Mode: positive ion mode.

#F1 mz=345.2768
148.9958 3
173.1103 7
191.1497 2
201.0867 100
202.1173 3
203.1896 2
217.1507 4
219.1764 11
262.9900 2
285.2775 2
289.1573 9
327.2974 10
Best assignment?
Composition C23H37O2+; not identified further. This scan alone may not settle the call. Some main peaks are unassigned, so the spectrum may be mixed. tR 1810 s.

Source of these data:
Source: Homo sapiens
Acquired on: LTQ Orbitrap Velos
Preparation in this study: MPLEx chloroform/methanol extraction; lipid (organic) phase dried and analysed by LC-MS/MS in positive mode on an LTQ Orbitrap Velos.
Time: 3 hours
Treatment: icMERS-CoV infection
Material: Calu-3 2B4 cells
Method: lipidomics, positive mode
Project: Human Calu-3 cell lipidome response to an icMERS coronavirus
